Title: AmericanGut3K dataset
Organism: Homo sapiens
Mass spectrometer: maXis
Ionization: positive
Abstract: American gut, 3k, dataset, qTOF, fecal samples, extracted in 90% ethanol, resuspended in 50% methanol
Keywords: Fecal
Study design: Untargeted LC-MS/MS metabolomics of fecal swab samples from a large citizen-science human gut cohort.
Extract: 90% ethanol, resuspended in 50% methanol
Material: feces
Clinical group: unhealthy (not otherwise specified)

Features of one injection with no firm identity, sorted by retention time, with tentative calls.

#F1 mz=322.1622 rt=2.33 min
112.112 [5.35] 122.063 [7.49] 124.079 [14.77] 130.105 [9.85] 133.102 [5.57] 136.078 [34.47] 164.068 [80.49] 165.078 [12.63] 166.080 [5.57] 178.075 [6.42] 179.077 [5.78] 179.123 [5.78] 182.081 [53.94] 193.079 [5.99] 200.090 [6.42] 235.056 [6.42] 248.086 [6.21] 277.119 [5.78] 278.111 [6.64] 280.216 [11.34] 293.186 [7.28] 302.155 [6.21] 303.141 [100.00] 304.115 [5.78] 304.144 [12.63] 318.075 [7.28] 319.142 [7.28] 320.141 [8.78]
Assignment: Tentative composition C15H25NNaO5+. This ion alone may not settle the call.

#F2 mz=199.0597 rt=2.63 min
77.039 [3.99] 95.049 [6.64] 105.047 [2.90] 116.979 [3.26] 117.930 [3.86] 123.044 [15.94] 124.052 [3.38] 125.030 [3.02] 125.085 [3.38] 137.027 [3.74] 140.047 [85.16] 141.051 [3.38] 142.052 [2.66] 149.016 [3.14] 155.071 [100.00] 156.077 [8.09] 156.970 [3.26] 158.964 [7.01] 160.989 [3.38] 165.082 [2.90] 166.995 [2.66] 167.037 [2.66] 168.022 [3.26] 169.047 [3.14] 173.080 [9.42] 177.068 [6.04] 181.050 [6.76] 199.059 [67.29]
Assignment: Composition C9H11O5+; not identified further. Estimated probability 1.00.
Assigned peaks: 199.059: C9H11O5+ precursor; 181.050: C9H9O4+ loss of H2O; 140.047: C7H8O3+•; 123.044: C7H7O2+ loss of C2H4O3; 95.049: C6H7O+ loss of C3H4O4

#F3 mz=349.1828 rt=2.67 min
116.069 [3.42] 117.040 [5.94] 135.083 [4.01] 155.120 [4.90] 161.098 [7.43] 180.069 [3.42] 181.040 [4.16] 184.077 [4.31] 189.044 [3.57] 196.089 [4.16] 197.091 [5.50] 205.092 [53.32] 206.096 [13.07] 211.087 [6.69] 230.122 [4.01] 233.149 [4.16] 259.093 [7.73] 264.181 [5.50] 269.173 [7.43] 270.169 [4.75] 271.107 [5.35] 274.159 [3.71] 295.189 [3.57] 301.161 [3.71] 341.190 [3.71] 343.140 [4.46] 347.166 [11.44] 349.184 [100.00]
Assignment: Composition C14H30NaO8+; not identified further. This ion alone may not settle the call.

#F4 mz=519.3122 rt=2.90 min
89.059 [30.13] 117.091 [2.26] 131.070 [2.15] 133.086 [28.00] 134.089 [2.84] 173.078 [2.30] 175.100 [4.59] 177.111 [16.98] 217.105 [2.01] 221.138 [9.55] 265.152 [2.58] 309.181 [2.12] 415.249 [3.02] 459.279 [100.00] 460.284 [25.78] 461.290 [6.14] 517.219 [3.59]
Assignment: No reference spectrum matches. No confident formula. Small ions: 89.059 C4H9O2+.

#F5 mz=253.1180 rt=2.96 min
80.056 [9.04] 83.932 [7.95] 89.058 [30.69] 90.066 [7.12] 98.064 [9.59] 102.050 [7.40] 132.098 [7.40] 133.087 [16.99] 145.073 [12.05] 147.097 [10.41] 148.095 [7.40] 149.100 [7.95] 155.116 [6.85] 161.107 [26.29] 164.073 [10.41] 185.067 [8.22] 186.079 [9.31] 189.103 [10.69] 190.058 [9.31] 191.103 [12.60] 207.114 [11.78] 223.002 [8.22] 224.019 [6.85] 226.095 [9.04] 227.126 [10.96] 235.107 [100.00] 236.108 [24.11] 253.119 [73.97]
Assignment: Ion C12H17N2O4+, likely [M+H]+ of C12H16N2O4; structure open.

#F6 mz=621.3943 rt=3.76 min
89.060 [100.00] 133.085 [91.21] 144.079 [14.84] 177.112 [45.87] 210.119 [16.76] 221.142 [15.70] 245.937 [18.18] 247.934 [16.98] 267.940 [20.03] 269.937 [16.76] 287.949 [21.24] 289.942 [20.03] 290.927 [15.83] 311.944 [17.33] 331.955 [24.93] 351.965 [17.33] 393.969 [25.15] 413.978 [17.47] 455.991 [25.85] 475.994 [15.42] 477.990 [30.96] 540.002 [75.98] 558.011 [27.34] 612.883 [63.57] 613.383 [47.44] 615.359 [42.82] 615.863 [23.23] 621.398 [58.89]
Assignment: Tentative composition C30H57N2O11+. This ion alone may not settle the call. Much of the strong signal is not assigned to this ion.

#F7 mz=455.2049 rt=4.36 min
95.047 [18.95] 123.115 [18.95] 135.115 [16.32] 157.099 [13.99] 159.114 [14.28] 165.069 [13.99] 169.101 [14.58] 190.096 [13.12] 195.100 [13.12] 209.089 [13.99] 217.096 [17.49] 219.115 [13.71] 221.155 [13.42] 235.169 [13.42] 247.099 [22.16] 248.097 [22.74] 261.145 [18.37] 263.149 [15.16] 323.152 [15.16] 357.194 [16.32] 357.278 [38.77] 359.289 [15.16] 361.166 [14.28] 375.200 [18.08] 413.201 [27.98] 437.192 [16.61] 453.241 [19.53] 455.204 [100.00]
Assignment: Tentative composition C26H31O7+. A better scan would help confirm this. Much of the strong signal is not assigned to this ion.

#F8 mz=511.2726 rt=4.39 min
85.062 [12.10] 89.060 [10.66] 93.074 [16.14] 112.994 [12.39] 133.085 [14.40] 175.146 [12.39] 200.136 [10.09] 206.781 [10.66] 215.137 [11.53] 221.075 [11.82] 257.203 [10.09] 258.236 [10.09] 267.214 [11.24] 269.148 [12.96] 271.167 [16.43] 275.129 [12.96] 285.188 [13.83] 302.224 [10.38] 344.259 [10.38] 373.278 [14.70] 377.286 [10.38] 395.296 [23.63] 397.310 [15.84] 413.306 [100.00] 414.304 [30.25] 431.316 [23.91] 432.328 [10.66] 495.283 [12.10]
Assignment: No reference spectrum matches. No confident formula. Precursor loses SO3 to 431.316. Small ions: 89.060 C4H9O2+.
